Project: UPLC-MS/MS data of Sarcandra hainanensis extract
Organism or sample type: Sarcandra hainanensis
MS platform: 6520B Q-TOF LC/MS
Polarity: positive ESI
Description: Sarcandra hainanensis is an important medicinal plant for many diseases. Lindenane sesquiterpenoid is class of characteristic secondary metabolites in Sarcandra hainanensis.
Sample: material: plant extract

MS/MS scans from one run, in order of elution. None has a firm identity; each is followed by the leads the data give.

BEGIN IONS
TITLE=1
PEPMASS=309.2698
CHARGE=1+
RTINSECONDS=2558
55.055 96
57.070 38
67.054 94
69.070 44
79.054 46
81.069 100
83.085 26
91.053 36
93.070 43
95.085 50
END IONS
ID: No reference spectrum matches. No formula scored well. Fragments with one fitting formula: 93.070 C7H9+, 83.085 C6H11+, 69.070 C5H9+, 67.054 C5H7+, 57.070 C4H9+, 55.055 C4H7+.

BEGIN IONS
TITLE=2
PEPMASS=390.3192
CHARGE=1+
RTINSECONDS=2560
55.054 69 C4H7+
67.055 87 C5H7+
69.069 29 C5H9+
71.049 100 C4H7O+
71.084 30 C5H11+
79.053 40 C6H7+
81.068 88 C6H9+
93.072 41
95.084 54 C7H11+
109.098 52
END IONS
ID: Ion C21H44NO5+, likely [M+NH4]+ of C21H40O5; structure open.

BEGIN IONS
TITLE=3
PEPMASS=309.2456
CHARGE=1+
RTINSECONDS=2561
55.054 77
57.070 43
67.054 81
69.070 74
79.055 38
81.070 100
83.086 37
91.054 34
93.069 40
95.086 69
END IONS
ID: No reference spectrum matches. No formula scored well. Fragments with one fitting formula: 95.086 C7H11+, 93.069 C7H9+, 91.054 C7H7+, 83.086 C6H11+, 81.070 C6H9+, 79.055 C6H7+, 69.070 C5H9+, 67.054 C5H7+, 57.070 C4H9+, 55.054 C4H7+.

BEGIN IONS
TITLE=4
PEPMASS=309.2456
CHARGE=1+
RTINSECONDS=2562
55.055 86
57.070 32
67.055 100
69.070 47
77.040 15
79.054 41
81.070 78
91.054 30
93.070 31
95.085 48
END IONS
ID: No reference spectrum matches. No formula scored well. Fragments with one fitting formula: 95.085 C7H11+, 93.070 C7H9+, 91.054 C7H7+, 81.070 C6H9+, 79.054 C6H7+, 69.070 C5H9+, 67.055 C5H7+, 57.070 C4H9+, 55.055 C4H7+.

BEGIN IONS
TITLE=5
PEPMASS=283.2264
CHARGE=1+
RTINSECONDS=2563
55.017 94 C3H3O+
55.054 87 C4H7+
57.035 41 C3H5O+
57.070 49 C4H9+
67.056 100
69.071 36 C5H9+
79.054 51 C6H7+
81.068 66 C6H9+
91.053 34 C7H7+
95.086 34 C7H11+
END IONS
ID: The ion is C17H31O3+.

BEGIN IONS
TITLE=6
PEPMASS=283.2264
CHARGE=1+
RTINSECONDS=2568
57.070 33 C4H9+
81.069 41 C6H9+
85.101 37 C6H13+
95.086 37 C7H11+
109.101 18 C8H13+
111.081 17 C7H11O+
113.096 34 C7H13O+
121.100 20
141.127 30 C9H17O+
155.106 100 C9H15O2+
END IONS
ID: The ion is C17H31O3+. This scan alone may not settle the call.

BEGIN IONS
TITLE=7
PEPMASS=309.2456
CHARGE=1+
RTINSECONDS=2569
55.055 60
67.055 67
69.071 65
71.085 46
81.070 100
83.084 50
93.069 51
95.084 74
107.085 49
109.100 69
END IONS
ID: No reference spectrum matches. No formula scored well. Fragments with one fitting formula: 107.085 C8H11+, 83.084 C6H11+, 81.070 C6H9+, 71.085 C5H11+, 67.055 C5H7+, 55.055 C4H7+.

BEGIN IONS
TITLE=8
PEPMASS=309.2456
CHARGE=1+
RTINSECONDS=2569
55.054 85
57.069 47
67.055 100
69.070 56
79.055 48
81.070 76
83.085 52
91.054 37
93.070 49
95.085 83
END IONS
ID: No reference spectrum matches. No formula scored well. Fragments with one fitting formula: 95.085 C7H11+, 93.070 C7H9+, 91.054 C7H7+, 83.085 C6H11+, 81.070 C6H9+, 79.055 C6H7+, 69.070 C5H9+, 67.055 C5H7+, 57.069 C4H9+, 55.054 C4H7+.

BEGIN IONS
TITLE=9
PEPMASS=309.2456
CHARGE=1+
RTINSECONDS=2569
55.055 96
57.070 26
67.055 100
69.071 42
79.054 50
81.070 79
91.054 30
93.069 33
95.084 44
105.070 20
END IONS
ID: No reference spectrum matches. No formula scored well. Fragments with one fitting formula: 105.070 C8H9+, 81.070 C6H9+, 79.054 C6H7+, 67.055 C5H7+, 57.070 C4H9+, 55.055 C4H7+.

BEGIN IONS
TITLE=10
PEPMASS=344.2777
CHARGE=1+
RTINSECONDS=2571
81.070 100 C6H9+
93.070 56 C7H9+
95.083 89
97.098 58
109.100 78 C8H13+
121.100 81
123.116 68 C9H15+
125.094 87
133.099 61
277.217 76 C18H29O2+ loss of CH9NO2
END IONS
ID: Ion C19H38NO4+, likely [M+NH4]+ of C19H34O4; structure open.

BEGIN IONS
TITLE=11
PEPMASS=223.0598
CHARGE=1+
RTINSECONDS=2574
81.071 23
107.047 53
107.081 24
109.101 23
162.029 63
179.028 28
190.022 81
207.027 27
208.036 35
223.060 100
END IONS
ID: The ion is C11H11O5+.

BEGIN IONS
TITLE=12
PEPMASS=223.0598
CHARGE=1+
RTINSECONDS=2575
76.030 28
77.038 55 C6H5+
78.046 100
79.055 34 C6H7+
105.033 24 C7H5O+
105.070 23 C8H9+
106.040 34
133.028 38 C8H5O2+ loss of C3H6O3
134.033 32
162.027 28
END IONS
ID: [M+H]+ of C11H10O5; probably Isofraxidin, COc1cc2ccc(=O)oc2c(OC)c1O or a near isomer.
Candidates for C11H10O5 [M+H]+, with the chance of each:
- Isofraxidin, COc1cc2ccc(=O)oc2c(OC)c1O 0.08
- Fraxidin, COc1cc2ccc(=O)oc2c(O)c1OC 0.08
- other 0.84

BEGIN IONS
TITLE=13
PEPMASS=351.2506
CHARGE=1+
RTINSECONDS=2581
55.055 47 C4H7+
57.034 30 C3H5O+
67.055 80 C5H7+
69.071 64 C5H9+
81.070 86 C6H9+
93.070 38 C7H9+
95.085 100 C7H11+
107.085 55 C8H11+
147.118 25
159.113 28
END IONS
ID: Ion C19H36NaO4+, likely [M+Na]+ of C19H36O4; structure open. Another ion of the same compound would help confirm this.

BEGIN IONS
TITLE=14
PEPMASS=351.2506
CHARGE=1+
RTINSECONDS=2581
55.019 57 C3H3O+
55.056 87
57.069 61 C4H9+
67.053 66
69.071 52 C5H9+
79.050 54
81.069 100 C6H9+
91.053 92 C7H7+
93.071 57 C7H9+
95.086 57 C7H11+
END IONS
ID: Ion C19H36NaO4+, likely [M+Na]+ of C19H36O4; structure open. Another ion of the same compound would help confirm this.

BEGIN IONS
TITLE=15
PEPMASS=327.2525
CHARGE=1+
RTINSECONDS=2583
55.019 65 C3H3O+
55.055 100 C4H7+
67.055 47 C5H7+
69.071 83 C5H9+
79.054 42 C6H7+
81.070 57 C6H9+
83.084 36 C6H11+
93.069 35 C7H9+
95.085 32 C7H11+
97.099 40 C7H13+
END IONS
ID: A weak lead: FA 18:2;O2 methyl ester, C19H34O4, [M+H]+.

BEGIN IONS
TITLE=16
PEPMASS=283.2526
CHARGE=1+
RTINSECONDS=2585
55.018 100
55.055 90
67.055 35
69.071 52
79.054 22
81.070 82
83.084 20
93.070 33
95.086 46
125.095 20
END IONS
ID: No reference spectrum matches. No formula scored well. Fragments with one fitting formula: 83.084 C6H11+, 81.070 C6H9+, 79.054 C6H7+, 69.071 C5H9+, 67.055 C5H7+, 55.055 C4H7+, 55.018 C3H3O+.

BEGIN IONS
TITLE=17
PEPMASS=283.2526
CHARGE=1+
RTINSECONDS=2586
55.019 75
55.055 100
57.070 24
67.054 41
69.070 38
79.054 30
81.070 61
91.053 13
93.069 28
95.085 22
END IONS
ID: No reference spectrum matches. No formula scored well. Fragments with one fitting formula: 81.070 C6H9+, 79.054 C6H7+, 69.070 C5H9+, 57.070 C4H9+, 55.055 C4H7+, 55.019 C3H3O+.

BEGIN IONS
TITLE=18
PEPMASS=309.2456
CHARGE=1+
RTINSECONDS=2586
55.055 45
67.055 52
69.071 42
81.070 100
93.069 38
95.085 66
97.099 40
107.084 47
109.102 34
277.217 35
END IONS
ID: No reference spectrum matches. No formula scored well. Fragments with one fitting formula: 97.099 C7H13+, 95.085 C7H11+, 93.069 C7H9+, 81.070 C6H9+, 69.071 C5H9+, 67.055 C5H7+, 55.055 C4H7+.

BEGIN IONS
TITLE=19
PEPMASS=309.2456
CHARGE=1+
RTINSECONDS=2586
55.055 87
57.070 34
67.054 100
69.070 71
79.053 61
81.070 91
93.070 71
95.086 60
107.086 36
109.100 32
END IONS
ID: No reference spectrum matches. No formula scored well. Fragments with one fitting formula: 107.086 C8H11+, 95.086 C7H11+, 93.070 C7H9+, 81.070 C6H9+, 69.070 C5H9+, 57.070 C4H9+, 55.055 C4H7+.

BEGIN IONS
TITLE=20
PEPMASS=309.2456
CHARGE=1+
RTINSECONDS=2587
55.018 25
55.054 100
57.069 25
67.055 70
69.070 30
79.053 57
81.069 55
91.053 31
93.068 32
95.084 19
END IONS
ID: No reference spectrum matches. No formula scored well. Fragments with one fitting formula: 69.070 C5H9+, 67.055 C5H7+, 57.069 C4H9+, 55.054 C4H7+, 55.018 C3H3O+.

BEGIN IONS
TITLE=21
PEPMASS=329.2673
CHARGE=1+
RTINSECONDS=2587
55.052 95 C4H7+
67.054 100 C5H7+
79.054 77 C6H7+
83.085 93 C6H11+
93.067 98
97.101 95 C7H13+
107.085 87 C8H11+
109.099 75
123.115 77 C9H15+
125.093 91
END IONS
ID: Ion C19H37O4+, likely [M+H]+ of C19H36O4; structure open.

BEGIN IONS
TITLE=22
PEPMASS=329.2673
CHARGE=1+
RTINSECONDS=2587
55.055 70 C4H7+
67.055 83 C5H7+
69.070 69 C5H9+
79.054 100 C6H7+
81.070 92 C6H9+
83.085 59 C6H11+
93.066 78
95.083 61
107.086 46 C8H11+
121.100 47
END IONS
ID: Ion C19H37O4+, likely [M+H]+ of C19H36O4; structure open.

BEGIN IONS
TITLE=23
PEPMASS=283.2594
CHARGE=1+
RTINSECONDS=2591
55.020 41
55.054 46 C4H7+
57.069 61 C4H9+
67.055 42 C5H7+
69.070 43 C5H9+
81.070 100 C6H9+
83.086 38 C6H11+
95.085 66 C7H11+
107.084 36 C8H11+
125.094 73 C8H13O+
END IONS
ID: Ion C18H35O2+, likely [M+H]+ of C18H34O2; structure open.

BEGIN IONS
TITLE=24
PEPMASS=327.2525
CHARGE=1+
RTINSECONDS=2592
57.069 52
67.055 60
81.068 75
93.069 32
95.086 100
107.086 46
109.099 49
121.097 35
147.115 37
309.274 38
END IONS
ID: Ion C19H35O4+, likely [M+H]+ of C19H34O4; structure open. Some main peaks are unassigned, so the spectrum may be mixed.

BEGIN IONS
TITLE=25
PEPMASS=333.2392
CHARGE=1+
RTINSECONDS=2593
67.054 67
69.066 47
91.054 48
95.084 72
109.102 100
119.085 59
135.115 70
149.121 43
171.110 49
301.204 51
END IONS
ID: Tentative composition C21H33O3+.

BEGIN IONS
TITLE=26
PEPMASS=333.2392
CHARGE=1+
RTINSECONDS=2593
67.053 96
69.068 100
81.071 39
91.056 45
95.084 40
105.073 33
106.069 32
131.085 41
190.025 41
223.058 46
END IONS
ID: Tentative composition C21H33O3+. Some main peaks are unassigned, so the spectrum may be mixed.

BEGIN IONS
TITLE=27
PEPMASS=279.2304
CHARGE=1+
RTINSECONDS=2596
55.055 15 C4H7+
67.055 100 C5H7+
69.071 11 C5H9+
79.054 11 C6H7+
81.070 76 C6H9+
93.070 14 C7H9+
95.085 61 C7H11+
107.085 7 C8H11+
109.100 10 C8H13+
149.020 18
END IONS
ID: Ion C18H31O2+, likely [M+H]+ of C18H30O2; structure open.

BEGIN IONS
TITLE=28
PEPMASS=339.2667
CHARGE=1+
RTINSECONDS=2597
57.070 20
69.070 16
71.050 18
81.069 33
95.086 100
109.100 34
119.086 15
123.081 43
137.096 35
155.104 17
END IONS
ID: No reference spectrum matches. Candidate ion formulas, none certain: C24H35O+ (88% of fragment height). Under C24H35O+: fragments: 137.096 C9H13O+, 123.081 C8H11O+, 119.086 C9H11+, 109.100 C8H13+, 95.086 C7H11+, 81.069 C6H9+, 71.050 C4H7O+, 69.070 C5H9+, 57.070 C4H9+.

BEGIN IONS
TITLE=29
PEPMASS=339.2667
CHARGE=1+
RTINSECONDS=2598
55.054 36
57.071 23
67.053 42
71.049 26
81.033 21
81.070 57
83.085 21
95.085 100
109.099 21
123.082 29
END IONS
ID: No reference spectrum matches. Candidate ion formulas, none certain: C24H35O+ (86% of fragment height). Under C24H35O+: assigned ions: 95.085 C7H11+, 83.085 C6H11+, 81.070 C6H9+, 81.033 C5H5O+, 71.049 C4H7O+, 67.053 C5H7+, 57.071 C4H9+, 55.054 C4H7+.

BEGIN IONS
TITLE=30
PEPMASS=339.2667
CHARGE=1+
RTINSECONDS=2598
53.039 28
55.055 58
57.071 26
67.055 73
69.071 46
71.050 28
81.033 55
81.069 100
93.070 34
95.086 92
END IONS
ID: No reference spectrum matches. Candidate ion formulas, none certain: C24H35O+ (83% of fragment height). Under C24H35O+: fragments: 95.086 C7H11+, 93.070 C7H9+, 81.069 C6H9+, 81.033 C5H5O+, 71.050 C4H7O+, 69.071 C5H9+, 67.055 C5H7+, 57.071 C4H9+, 55.055 C4H7+, 53.039 C4H5+.
